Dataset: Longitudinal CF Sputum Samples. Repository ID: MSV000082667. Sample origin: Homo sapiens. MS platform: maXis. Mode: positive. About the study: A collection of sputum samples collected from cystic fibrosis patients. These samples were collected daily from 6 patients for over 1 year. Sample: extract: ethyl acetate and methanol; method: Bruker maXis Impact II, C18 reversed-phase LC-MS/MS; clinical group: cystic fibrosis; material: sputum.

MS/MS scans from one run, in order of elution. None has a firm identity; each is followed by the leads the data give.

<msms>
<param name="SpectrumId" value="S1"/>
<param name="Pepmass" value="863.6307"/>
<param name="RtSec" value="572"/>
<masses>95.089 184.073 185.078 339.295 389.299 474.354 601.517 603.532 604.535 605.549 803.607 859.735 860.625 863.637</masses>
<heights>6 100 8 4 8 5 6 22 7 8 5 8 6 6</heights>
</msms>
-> Tentatively the lipid PC 42:6 (C50H88NO8P, [M+H]+). The selected precursor is its M+1 isotope peak.

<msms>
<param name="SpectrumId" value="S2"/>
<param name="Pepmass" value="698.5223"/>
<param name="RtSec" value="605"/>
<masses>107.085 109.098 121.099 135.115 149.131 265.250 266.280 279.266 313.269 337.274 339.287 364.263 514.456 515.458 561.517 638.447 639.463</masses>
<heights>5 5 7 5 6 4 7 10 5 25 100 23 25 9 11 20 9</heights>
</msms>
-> By mass alone: 149.131 C11H17+, 135.115 C10H15+.

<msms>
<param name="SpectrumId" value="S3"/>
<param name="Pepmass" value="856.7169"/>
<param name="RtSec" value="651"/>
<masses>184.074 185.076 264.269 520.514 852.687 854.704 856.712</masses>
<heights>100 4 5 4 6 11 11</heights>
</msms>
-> Tentative composition C50H99NO7P+. This scan alone may not settle the call.
